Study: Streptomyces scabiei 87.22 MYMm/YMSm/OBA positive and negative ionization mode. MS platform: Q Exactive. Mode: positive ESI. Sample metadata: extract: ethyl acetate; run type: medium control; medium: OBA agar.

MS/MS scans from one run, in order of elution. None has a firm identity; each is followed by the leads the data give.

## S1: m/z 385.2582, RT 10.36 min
71.086:19 C5H11+ | 79.055:30 C6H7+ | 81.070:58 C6H9+ | 83.086:66 C6H11+ | 84.089:25 | 93.070:33 C7H9+ | 95.050:20 C6H7O+ | 95.086:38 C7H11+ | 97.102:23 C7H13+ | 105.070:27 C8H9+ | 107.086:21 C8H11+ | 109.102:55 C8H13+ | 110.105:29 | 111.081:20 C7H11O+ | 125.096:26 C8H13O+ | 133.101:19 C10H13+ | 142.123:57 | 163.112:19 C11H15O+ | 276.204:46 | 293.211:22 | 294.214:100 | 368.251:33
Call: Ion formula probably C21H37O6+.

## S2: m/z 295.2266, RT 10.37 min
71.086:26 C5H11+ | 79.055:54 C6H7+ | 81.070:92 C6H9+ | 83.086:20 C6H11+ | 91.055:34 C7H7+ | 93.070:78 C7H9+ | 95.086:100 C7H11+ | 97.102:22 C7H13+ | 99.081:28 C6H11O+ | 105.070:42 C8H9+ | 107.086:81 C8H11+ | 109.102:42 C8H13+ | 119.086:37 C9H11+ | 121.101:62 C9H13+ | 125.096:37 C8H13O+ | 131.086:39 C10H11+ | 133.101:20 C10H13+ | 145.101:41 C11H13+ | 149.096:33 C10H13O+ | 187.148:66 | 205.159:33 C14H21O+ (loss of C4H10O2) | 279.229:39
Call: Ion C18H31O3+, likely [M+H]+ of C18H30O3; structure open. This scan alone may not settle the call.

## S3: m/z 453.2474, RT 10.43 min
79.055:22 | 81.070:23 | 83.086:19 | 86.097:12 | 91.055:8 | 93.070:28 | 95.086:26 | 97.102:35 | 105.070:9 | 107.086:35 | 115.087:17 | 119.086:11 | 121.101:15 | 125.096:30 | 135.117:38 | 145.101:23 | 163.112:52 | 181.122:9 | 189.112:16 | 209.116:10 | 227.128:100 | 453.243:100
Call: Possibly a dimer of the ion at 227.128. Fragments with one fitting formula: 163.112 C11H15O+, 145.101 C11H13+, 135.117 C10H15+, 125.096 C8H13O+, 121.101 C9H13+, 119.086 C9H11+, 115.087 C5H11N2O+, 107.086 C8H11+, 105.070 C8H9+, 97.102 C7H13+, 95.086 C7H11+, 93.070 C7H9+, 91.055 C7H7+, 86.097 C5H12N+, 83.086 C6H11+, 81.070 C6H9+, 79.055 C6H7+.

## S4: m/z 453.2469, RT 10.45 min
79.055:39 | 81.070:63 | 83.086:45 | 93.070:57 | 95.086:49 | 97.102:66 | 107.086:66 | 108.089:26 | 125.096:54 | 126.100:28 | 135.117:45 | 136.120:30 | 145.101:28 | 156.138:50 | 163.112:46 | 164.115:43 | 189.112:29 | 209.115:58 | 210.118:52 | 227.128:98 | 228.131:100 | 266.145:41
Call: Possibly a dimer of the ion at 227.128. Fragments with one fitting formula: 163.112 C11H15O+, 156.138 C9H18NO+, 145.101 C11H13+, 135.117 C10H15+, 125.096 C8H13O+, 107.086 C8H11+, 97.102 C7H13+, 95.086 C7H11+, 93.070 C7H9+, 83.086 C6H11+, 81.070 C6H9+.

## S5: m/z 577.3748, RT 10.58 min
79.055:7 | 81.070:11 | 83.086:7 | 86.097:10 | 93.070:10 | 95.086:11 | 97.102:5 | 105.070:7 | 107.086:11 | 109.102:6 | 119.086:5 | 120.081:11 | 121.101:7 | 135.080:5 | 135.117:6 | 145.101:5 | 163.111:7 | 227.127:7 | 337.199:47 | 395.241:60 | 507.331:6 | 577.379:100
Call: Fragments with one fitting formula: 145.101 C11H13+, 135.117 C10H15+, 135.080 C9H11O+, 121.101 C9H13+, 120.081 C8H10N+, 119.086 C9H11+, 109.102 C8H13+, 107.086 C8H11+, 105.070 C8H9+, 97.102 C7H13+, 95.086 C7H11+, 93.070 C7H9+, 86.097 C5H12N+, 83.086 C6H11+, 81.070 C6H9+, 79.055 C6H7+.

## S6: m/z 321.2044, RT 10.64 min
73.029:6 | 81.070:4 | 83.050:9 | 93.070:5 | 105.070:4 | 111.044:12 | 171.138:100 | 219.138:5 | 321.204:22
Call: Fragments with one fitting formula: 171.138 C10H19O2+, 111.044 C6H7O2+, 83.050 C5H7O+, 73.029 C3H5O2+.

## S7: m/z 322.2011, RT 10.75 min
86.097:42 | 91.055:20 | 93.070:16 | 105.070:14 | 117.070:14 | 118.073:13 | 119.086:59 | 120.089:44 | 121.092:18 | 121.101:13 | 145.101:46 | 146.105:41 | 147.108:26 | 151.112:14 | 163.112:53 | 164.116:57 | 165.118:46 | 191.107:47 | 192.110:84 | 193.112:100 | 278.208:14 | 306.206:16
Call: Composition C18H28NO4+; not identified further. Some main peaks are unassigned, so the spectrum may be mixed.

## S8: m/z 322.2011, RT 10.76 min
81.070:25 C6H9+ | 86.097:51 C5H12N+ | 91.055:29 C7H7+ | 93.070:29 C7H9+ | 95.086:33 C7H11+ | 105.070:23 C8H9+ | 107.086:24 C8H11+ | 117.070:20 C9H9+ | 119.086:67 C9H11+ | 120.089:53 | 145.101:49 C11H13+ | 146.105:40 | 147.108:27 | 151.112:20 C10H15O+ | 163.112:59 C11H15O+ | 164.116:64 | 165.118:48 | 170.118:20 C9H16NO2+ | 191.107:50 C12H15O2+ | 192.110:79 | 193.112:100 | 306.206:51
Call: Composition C18H28NO4+; not identified further.

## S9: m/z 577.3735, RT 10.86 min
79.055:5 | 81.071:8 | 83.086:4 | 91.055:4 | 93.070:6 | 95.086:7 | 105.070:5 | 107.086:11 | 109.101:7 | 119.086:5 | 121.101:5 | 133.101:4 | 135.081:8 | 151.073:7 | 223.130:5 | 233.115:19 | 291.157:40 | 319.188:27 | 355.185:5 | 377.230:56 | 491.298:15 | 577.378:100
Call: Fragments with one fitting formula: 135.081 C9H11O+, 133.101 C10H13+, 121.101 C9H13+, 119.086 C9H11+, 109.101 C8H13+, 107.086 C8H11+, 105.070 C8H9+, 95.086 C7H11+, 93.070 C7H9+, 91.055 C7H7+, 83.086 C6H11+, 79.055 C6H7+.

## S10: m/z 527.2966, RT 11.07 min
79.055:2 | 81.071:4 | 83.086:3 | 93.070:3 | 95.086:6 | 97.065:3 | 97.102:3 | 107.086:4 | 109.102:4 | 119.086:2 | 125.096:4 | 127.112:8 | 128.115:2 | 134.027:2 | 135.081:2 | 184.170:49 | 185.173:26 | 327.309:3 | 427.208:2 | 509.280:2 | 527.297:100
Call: Fragments with one fitting formula: 127.112 C8H15O+, 125.096 C8H13O+, 109.102 C8H13+, 107.086 C8H11+, 97.102 C7H13+, 97.065 C6H9O+, 95.086 C7H11+, 93.070 C7H9+, 83.086 C6H11+, 81.071 C6H9+.

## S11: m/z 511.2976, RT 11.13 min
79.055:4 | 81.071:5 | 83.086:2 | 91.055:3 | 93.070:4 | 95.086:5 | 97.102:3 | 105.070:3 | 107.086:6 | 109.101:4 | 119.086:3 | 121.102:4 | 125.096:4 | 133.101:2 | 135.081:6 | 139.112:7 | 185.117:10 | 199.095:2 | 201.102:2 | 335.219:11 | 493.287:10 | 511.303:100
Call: Fragments with one fitting formula: 139.112 C9H15O+, 135.081 C9H11O+, 133.101 C10H13+, 125.096 C8H13O+, 121.102 C9H13+, 119.086 C9H11+, 109.101 C8H13+, 107.086 C8H11+, 105.070 C8H9+, 97.102 C7H13+, 95.086 C7H11+, 93.070 C7H9+, 91.055 C7H7+, 83.086 C6H11+. Formula candidates: C21H43N4O10+ 0.14.

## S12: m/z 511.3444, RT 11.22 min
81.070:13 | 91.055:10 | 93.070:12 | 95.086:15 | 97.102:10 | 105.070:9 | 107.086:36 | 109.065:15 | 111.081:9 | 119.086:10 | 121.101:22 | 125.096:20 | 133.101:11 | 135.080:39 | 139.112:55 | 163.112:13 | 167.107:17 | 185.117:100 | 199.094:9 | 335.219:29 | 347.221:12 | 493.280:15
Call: Fragments with one fitting formula: 139.112 C9H15O+, 135.080 C9H11O+, 133.101 C10H13+, 125.096 C8H13O+, 121.101 C9H13+, 119.086 C9H11+, 111.081 C7H11O+, 109.065 C7H9O+, 107.086 C8H11+, 105.070 C8H9+, 97.102 C7H13+, 95.086 C7H11+, 93.070 C7H9+, 91.055 C7H7+, 81.070 C6H9+. Formula candidates: C29H51O5S+ 0.16.

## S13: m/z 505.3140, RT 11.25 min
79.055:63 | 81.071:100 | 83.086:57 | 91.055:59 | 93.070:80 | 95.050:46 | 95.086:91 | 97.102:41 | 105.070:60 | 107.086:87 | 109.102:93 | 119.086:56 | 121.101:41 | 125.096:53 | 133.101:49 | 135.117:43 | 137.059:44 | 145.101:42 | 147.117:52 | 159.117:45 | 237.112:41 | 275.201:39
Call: Fragments with one fitting formula: 159.117 C12H15+, 145.101 C11H13+, 135.117 C10H15+, 133.101 C10H13+, 125.096 C8H13O+, 121.101 C9H13+, 119.086 C9H11+, 109.102 C8H13+, 107.086 C8H11+, 105.070 C8H9+, 97.102 C7H13+, 95.086 C7H11+, 95.050 C6H7O+, 93.070 C7H9+, 91.055 C7H7+, 83.086 C6H11+, 81.071 C6H9+, 79.055 C6H7+. Formula candidates: C27H46NaO7+ 0.08. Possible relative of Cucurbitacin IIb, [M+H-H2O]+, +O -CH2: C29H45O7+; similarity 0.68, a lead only.

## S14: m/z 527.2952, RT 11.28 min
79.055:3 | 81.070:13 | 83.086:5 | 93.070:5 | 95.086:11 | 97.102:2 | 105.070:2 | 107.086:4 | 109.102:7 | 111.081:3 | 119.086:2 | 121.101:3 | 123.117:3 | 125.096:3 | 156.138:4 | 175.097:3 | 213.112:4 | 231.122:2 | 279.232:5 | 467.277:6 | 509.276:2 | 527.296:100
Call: Fragments with one fitting formula: 156.138 C9H18NO+, 125.096 C8H13O+, 123.117 C9H15+, 121.101 C9H13+, 119.086 C9H11+, 111.081 C7H11O+, 109.102 C8H13+, 107.086 C8H11+, 105.070 C8H9+, 97.102 C7H13+, 95.086 C7H11+, 93.070 C7H9+, 83.086 C6H11+, 81.070 C6H9+, 79.055 C6H7+. Formula candidates: C26H43N2O9+ 0.11.

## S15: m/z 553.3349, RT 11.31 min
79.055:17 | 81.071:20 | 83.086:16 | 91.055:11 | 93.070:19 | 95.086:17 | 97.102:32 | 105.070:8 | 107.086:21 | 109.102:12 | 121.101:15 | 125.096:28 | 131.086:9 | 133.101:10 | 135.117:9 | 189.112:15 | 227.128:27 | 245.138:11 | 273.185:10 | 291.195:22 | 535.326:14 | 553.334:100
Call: Losses from the precursor: H2O to 535.326. Fragments with one fitting formula: 135.117 C10H15+, 133.101 C10H13+, 131.086 C10H11+, 125.096 C8H13O+, 121.101 C9H13+, 109.102 C8H13+, 107.086 C8H11+, 105.070 C8H9+, 97.102 C7H13+, 95.086 C7H11+, 93.070 C7H9+, 91.055 C7H7+, 83.086 C6H11+, 81.071 C6H9+, 79.055 C6H7+.

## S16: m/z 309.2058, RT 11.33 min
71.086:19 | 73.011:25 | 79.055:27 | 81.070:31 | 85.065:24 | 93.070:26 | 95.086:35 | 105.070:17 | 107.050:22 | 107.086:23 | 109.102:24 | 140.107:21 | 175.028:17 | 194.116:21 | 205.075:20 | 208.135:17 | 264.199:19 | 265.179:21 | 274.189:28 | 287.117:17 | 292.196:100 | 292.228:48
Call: Ion formula probably C18H29O4+.

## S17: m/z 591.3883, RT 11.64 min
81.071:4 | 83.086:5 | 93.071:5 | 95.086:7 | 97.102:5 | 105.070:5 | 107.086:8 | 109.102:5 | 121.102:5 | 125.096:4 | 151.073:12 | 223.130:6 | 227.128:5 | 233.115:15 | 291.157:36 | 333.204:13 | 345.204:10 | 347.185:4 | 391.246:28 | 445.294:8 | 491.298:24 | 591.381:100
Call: Fragments with one fitting formula: 125.096 C8H13O+, 121.102 C9H13+, 109.102 C8H13+, 107.086 C8H11+, 105.070 C8H9+, 97.102 C7H13+, 95.086 C7H11+.

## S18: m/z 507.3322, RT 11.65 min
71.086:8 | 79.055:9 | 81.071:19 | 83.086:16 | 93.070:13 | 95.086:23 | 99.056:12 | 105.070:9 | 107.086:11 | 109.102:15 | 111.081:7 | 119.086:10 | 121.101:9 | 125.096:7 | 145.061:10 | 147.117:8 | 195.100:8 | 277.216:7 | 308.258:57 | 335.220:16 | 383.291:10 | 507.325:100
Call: Fragments with one fitting formula: 145.061 C5H9N2O3+, 125.096 C8H13O+, 121.101 C9H13+, 119.086 C9H11+, 111.081 C7H11O+, 109.102 C8H13+, 107.086 C8H11+, 105.070 C8H9+, 99.056 C4H7N2O+, 95.086 C7H11+, 93.070 C7H9+, 83.086 C6H11+, 79.055 C6H7+.

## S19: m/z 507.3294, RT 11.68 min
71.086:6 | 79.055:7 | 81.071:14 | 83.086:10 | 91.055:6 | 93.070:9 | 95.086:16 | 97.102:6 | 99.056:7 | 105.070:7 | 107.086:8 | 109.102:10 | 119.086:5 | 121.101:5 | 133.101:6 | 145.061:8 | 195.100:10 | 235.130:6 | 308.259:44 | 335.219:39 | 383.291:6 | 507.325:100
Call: Fragments with one fitting formula: 145.061 C5H9N2O3+, 133.101 C10H13+, 121.101 C9H13+, 119.086 C9H11+, 109.102 C8H13+, 107.086 C8H11+, 105.070 C8H9+, 99.056 C4H7N2O+, 97.102 C7H13+, 95.086 C7H11+, 93.070 C7H9+, 91.055 C7H7+, 83.086 C6H11+, 81.071 C6H9+.

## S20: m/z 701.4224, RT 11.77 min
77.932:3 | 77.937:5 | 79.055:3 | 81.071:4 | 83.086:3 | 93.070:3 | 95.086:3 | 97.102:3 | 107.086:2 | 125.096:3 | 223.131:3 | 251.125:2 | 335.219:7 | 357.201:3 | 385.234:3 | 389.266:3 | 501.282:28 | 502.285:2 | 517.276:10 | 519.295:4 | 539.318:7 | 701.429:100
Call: Fragments with one fitting formula: 125.096 C8H13O+, 107.086 C8H11+, 97.102 C7H13+, 95.086 C7H11+, 93.070 C7H9+, 83.086 C6H11+, 81.071 C6H9+.

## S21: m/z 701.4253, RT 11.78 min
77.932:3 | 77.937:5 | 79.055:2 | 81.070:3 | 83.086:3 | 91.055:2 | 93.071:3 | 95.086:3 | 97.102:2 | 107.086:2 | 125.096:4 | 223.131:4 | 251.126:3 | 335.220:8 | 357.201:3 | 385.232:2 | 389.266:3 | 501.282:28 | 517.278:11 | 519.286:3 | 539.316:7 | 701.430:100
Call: Fragments with one fitting formula: 125.096 C8H13O+, 107.086 C8H11+, 97.102 C7H13+, 95.086 C7H11+, 93.071 C7H9+, 91.055 C7H7+, 81.070 C6H9+, 79.055 C6H7+.

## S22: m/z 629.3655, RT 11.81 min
79.055:5 C6H7+ | 81.071:10 C6H9+ | 91.055:4 C7H7+ | 93.070:7 C7H9+ | 95.086:10 C7H11+ | 105.070:6 C8H9+ | 107.086:6 C8H11+ | 109.102:5 C8H13+ | 119.086:7 C9H11+ | 121.101:5 C9H13+ | 131.086:7 C10H11+ | 133.101:4 C10H13+ | 143.086:4 C11H11+ | 145.101:8 C11H13+ | 147.117:3 C11H15+ | 157.101:4 C12H13+ | 159.117:5 C12H15+ | 171.117:4 C13H15+ | 173.133:4 C13H17+ | 179.068:4 C8H12NaO3+ | 501.282:38 C27H42NaO7+ | 629.364:100 precursor
Call: Ion formula probably C34H54NaO9+.
